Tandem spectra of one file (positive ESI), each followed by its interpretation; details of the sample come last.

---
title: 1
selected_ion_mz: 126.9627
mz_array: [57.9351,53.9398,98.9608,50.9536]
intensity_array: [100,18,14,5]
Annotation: Likely inorganic or metal-containing ion. Confidence 0.80. It comes off at 36.7 min.

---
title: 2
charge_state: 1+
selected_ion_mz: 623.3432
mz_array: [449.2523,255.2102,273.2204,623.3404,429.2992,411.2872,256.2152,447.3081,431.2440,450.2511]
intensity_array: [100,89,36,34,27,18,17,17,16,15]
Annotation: C33H51O11+; most likely C33H50O11 as [M+H]+. No structure assigned. Class: Steroids and steroid derivatives. Confidence 0.86. It comes off at 36.8 min.
Ranked candidates for C33H50O11 [M+H]+: CC1C2C(CC3C4CCC5CC(OC6OC(C(=O)O)C(O)C(O)C6O)CCC5(C)C4CCC32C)OC12CCC(C(=O)O)CO2 (in silico): 0.12 | something else: 0.88
Annotated peaks: 623.3404 = C33H51O11+ (precursor) | 449.2523 = C25H37O7+ | 447.3081 = C27H43O5+ | 431.2440 = C25H35O6+ | 429.2992 = C27H41O4+ | 411.2872 = C27H39O3+ | 273.2204 = C19H29O+ | 255.2102 = C19H27+

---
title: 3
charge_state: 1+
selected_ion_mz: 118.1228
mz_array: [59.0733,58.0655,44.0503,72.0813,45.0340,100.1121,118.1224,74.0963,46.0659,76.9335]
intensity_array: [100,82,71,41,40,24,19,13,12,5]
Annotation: [M+H]+ of C6H15NO, probably N,N-Diethylethanolamine, CCN(CC)CCO. Class: Organonitrogen compounds. Confidence 0.80. It comes off at 36.8 min.
Ranked candidates for C6H15NO [M+H]+: N,N-Diethylethanolamine, CCN(CC)CCO: 0.80 | something else: 0.20
Annotated peaks: 118.1224 = C6H16NO+ (precursor) | 100.1121 = C6H14N+ | 74.0963 = C4H12N+ | 72.0813 = C4H10N+ | 58.0655 = C3H8N+ | 46.0659 = C2H8N+ | 45.0340 = C2H5O+ | 44.0503 = C2H6N+

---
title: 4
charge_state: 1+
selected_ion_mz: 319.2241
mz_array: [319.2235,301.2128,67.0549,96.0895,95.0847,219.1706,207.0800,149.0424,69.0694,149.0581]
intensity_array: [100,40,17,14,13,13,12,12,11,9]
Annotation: Tentatively the lipid FA 18:2;O (C18H32O3, [M+Na]+). Confidence 0.58. It comes off at 36.8 min.
Annotated peaks: 319.2235 = C18H32NaO3+ (precursor) | 301.2128 = C18H30NaO2+ | 219.1706 = C13H24NaO+ | 149.0581 = C7H10NaO2+ | 95.0847 = C7H11+ | 69.0694 = C5H9+ | 67.0549 = C5H7+

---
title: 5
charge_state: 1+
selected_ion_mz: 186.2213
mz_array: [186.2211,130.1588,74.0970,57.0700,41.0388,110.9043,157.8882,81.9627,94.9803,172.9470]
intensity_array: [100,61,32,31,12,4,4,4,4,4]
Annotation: Ion formula probably C12H28N+. The call may need more than this one scan. Confidence 0.65. It comes off at 36.8 min.
Annotated peaks: 186.2211 = C12H28N+ (precursor) | 130.1588 = C8H20N+ | 74.0970 = C4H12N+ | 57.0700 = C4H9+ | 41.0388 = C3H5+

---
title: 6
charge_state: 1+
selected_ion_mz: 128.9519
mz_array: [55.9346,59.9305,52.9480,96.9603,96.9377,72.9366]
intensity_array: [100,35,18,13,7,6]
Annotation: Likely inorganic or metal-containing ion. Confidence 0.80. It comes off at 36.9 min.

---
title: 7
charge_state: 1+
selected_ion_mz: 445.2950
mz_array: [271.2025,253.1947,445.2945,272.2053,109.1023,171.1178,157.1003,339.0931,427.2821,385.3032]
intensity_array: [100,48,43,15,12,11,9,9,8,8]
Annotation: C27H41O5+; most likely C27H40O5 as [M+H]+. No structure assigned. It comes off at 37.1 min.

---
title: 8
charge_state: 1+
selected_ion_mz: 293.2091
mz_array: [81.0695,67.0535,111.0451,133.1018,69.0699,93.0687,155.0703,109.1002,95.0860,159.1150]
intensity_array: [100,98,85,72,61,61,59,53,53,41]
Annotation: Ion formula probably C18H29O3+. Confidence 0.64. It comes off at 37.1 min.
Annotated peaks: 155.0703 = C8H11O3+ | 133.1018 = C10H13+ | 111.0451 = C6H7O2+ | 109.1002 = C8H13+ | 95.0860 = C7H11+ | 93.0687 = C7H9+ | 81.0695 = C6H9+ | 69.0699 = C5H9+ | 67.0535 = C5H7+

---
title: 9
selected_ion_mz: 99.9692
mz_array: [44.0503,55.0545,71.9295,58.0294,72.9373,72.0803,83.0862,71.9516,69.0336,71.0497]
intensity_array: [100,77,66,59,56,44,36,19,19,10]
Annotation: Unknown. It comes off at 37.1 min.

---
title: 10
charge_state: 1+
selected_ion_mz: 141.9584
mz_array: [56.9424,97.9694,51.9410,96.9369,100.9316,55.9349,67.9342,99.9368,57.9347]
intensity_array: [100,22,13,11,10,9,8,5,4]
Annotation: Likely inorganic or metal-containing ion. Confidence 0.80. It comes off at 37.2 min.

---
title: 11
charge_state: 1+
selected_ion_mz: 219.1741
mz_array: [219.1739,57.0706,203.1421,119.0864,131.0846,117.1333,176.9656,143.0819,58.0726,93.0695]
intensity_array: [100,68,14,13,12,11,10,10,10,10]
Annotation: C15H23O+; most likely C15H22O as [M+H]+. No structure assigned. Confidence 0.78. It comes off at 37.2 min.
Annotated peaks: 219.1739 = C15H23O+ (precursor) | 203.1421 = C14H19O+ | 131.0846 = C10H11+ | 119.0864 = C9H11+ | 93.0695 = C7H9+ | 57.0706 = C4H9+

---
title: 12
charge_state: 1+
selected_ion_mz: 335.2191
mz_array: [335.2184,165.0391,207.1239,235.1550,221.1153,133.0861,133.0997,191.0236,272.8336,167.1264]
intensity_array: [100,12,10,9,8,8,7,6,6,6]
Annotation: Not annotated. It comes off at 37.2 min.

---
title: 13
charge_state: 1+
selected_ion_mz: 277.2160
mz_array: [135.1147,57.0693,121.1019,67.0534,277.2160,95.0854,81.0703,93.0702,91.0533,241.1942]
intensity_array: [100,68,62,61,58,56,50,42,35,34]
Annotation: The ion is C18H29O2+. Class: Fatty Acyls. Confidence 1.00. It comes off at 37.2 min.
Annotated peaks: 277.2160 = C18H29O2+ (precursor) | 241.1942 = C18H25+ | 121.1019 = C9H13+ | 95.0854 = C7H11+ | 93.0702 = C7H9+ | 91.0533 = C7H7+ | 81.0703 = C6H9+ | 67.0534 = C5H7+ | 57.0693 = C4H9+

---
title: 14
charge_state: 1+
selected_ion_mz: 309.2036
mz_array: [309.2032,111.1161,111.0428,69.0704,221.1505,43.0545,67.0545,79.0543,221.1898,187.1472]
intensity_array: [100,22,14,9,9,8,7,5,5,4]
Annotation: Tentatively 2,2,4-Trimethyl-1,3-pentadienol diisobutyrate, CC(C)C(=O)OCC(C)(C)C(OC(=O)C(C)C)C(C)C (C16H30O4, [M+Na]+). Class: Carboxylic acids and derivatives. Confidence 0.58. It comes off at 37.3 min.
Ranked candidates for C16H30O4 [M+Na]+: 2,2,4-Trimethyl-1,3-pentadienol diisobutyrate, CC(C)C(=O)OCC(C)(C)C(OC(=O)C(C)C)C(C)C: 0.58 | 2,4,4-trimethylpentane-1,3-diyl bis(2-methylpropanoate), CC(C)C(=O)OCC(C)C(OC(=O)C(C)C)C(C)(C)C: 0.08 | something else: 0.34
Annotated peaks: 309.2032 = C16H30NaO4+ (precursor) | 221.1898 = C15H25O+ | 221.1505 = C12H22NaO2+ | 187.1472 = C14H19+ | 111.1161 = C8H15+ | 79.0543 = C6H7+ | 69.0704 = C5H9+ | 67.0545 = C5H7+ | 43.0545 = C3H7+

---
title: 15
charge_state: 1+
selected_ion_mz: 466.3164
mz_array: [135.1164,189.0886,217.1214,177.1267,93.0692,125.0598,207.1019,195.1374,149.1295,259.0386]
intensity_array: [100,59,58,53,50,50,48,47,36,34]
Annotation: Ion formula probably C26H44NO6+. Confidence 0.71. It comes off at 37.3 min.
Annotated peaks: 217.1214 = C14H17O2+ | 207.1019 = C12H15O3+ | 195.1374 = C12H19O2+ | 177.1267 = C12H17O+ | 135.1164 = C10H15+ | 125.0598 = C7H9O2+ | 93.0692 = C7H9+

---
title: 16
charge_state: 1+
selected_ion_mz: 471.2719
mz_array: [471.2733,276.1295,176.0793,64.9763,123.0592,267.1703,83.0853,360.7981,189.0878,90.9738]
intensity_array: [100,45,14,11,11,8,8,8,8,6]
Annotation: Ion formula probably C26H40NaO6+. This ion alone may not settle the call. It comes off at 37.3 min.

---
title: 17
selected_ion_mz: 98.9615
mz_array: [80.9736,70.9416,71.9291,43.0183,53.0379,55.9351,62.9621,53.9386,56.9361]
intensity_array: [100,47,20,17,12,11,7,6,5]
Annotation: Likely inorganic or metal-containing ion. Confidence 0.80. It comes off at 37.6 min.

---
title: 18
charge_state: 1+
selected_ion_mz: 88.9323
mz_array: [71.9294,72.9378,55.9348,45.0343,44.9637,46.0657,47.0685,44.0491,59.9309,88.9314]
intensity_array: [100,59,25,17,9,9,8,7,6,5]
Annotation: Likely inorganic or metal-containing ion. Confidence 0.80. It comes off at 37.6 min.

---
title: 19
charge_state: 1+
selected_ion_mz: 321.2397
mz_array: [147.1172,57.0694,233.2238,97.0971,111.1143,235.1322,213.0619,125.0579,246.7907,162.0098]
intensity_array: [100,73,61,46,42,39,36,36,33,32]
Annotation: Fragments with one fitting formula: 57.0694 C4H9+. It comes off at 37.6 min.

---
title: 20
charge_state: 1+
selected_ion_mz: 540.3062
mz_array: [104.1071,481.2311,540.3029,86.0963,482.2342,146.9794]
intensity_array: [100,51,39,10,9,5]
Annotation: C26H48NNaO7P+; most likely C26H48NO7P as [M+Na]+. No structure assigned. Class: Glycerophospholipids. Confidence 0.99. It comes off at 37.7 min.
Annotated peaks: 540.3029 = C26H48NNaO7P+ (precursor) | 481.2311 = C23H39NaO7P+ | 104.1071 = C5H14NO+ | 86.0963 = C5H12N+

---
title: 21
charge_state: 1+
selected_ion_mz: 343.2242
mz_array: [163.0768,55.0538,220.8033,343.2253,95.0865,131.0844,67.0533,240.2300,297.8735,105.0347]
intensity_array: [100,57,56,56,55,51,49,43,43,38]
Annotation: Ion formula probably C20H32NaO3+. It comes off at 37.7 min.

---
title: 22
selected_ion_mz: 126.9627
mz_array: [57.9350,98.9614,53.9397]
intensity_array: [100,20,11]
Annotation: Likely inorganic or metal-containing ion. Confidence 0.80. It comes off at 37.7 min.

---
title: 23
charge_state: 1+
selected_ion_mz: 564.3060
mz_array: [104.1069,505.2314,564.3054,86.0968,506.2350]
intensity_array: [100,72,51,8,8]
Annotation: Probably LPC 20:5, C28H48NO7P, as [M+Na]+. This ion alone may not settle the call. Confidence 0.77. It comes off at 37.7 min.
Annotated peaks: 564.3054 = C28H48NNaO7P+ (precursor) | 505.2314 = C25H39NaO7P+ | 104.1069 = C5H14NO+ | 86.0968 = C5H12N+

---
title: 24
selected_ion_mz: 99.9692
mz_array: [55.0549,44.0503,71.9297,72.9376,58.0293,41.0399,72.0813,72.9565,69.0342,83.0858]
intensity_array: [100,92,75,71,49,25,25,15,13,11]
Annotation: Unknown. It comes off at 37.8 min.

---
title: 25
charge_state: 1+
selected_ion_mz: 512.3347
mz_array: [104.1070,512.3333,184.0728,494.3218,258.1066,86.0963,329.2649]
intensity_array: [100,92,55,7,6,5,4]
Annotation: Tentatively the lipid LPC 16:0;O (C24H50NO8P, [M+H]+). This ion alone may not settle the call. Confidence 0.76. It comes off at 37.8 min.
Annotated peaks: 512.3333 = C24H51NO8P+ (precursor) | 494.3218 = C24H49NO7P+ | 184.0728 = C5H15NO4P+ | 104.1070 = C5H14NO+ | 86.0963 = C5H12N+

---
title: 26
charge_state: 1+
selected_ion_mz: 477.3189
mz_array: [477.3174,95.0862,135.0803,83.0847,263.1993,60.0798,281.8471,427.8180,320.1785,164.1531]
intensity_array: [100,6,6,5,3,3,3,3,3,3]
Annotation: Fragments with one fitting formula: 95.0862 C7H11+, 83.0847 C6H11+, 60.0798 C3H10N+. It comes off at 37.9 min.

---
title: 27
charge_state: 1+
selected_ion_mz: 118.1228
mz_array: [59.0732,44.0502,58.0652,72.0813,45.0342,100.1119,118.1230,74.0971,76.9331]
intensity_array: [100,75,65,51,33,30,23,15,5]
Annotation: [M+H]+ of C6H15NO, probably N,N-Diethylethanolamine, CCN(CC)CCO. Class: Organonitrogen compounds. Confidence 0.80. It comes off at 37.9 min.
Ranked candidates for C6H15NO [M+H]+: N,N-Diethylethanolamine, CCN(CC)CCO: 0.80 | something else: 0.20
Annotated peaks: 118.1230 = C6H16NO+ (precursor) | 100.1119 = C6H14N+ | 74.0971 = C4H12N+ | 72.0813 = C4H10N+ | 58.0652 = C3H8N+ | 45.0342 = C2H5O+ | 44.0502 = C2H6N+

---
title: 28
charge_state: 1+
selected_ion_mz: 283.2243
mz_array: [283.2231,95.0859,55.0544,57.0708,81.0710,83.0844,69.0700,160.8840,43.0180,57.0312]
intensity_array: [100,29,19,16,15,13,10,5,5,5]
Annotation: [M+Na]+ of C15H32O3; a weak lead is 2-(2-undecoxyethoxy)ethanol, CCCCCCCCCCCOCCOCCO or something close to it. This ion alone may not settle the call. Confidence 0.69. It comes off at 37.9 min.
Annotated peaks: 283.2231 = C15H32NaO3+ (precursor) | 95.0859 = C7H11+ | 83.0844 = C6H11+ | 81.0710 = C6H9+ | 69.0700 = C5H9+ | 57.0708 = C4H9+ | 55.0544 = C4H7+ | 43.0180 = C2H3O+

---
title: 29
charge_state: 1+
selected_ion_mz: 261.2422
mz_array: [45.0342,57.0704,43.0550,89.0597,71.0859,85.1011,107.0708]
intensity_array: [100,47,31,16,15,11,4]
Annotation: Likely 2-(2-undecoxyethoxy)ethanol, CCCCCCCCCCCOCCOCCO or a close isomer (C15H32O3, [M+H]+). Confidence 0.74. It comes off at 38.0 min.
Ranked candidates for C15H32O3 [M+H]+: 2-(2-undecoxyethoxy)ethanol, CCCCCCCCCCCOCCOCCO: 0.74 | something else: 0.26
Annotated peaks: 107.0708 = C4H11O3+ | 85.1011 = C6H13+ | 71.0859 = C5H11+ | 57.0704 = C4H9+ | 45.0342 = C2H5O+ | 43.0550 = C3H7+

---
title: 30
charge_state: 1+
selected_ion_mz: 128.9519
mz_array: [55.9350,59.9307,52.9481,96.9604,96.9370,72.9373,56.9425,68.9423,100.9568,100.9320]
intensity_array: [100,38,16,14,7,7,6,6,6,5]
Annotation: Likely inorganic or metal-containing ion. Confidence 0.80. It comes off at 38.1 min.

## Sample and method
Species: Homo sapiens
MS platform: 6545 Q-TOF LC/MS
Study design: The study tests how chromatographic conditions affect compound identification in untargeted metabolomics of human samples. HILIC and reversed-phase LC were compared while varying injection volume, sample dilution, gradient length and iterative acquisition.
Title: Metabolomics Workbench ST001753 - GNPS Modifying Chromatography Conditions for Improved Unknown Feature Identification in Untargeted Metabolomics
Keywords: GNPS
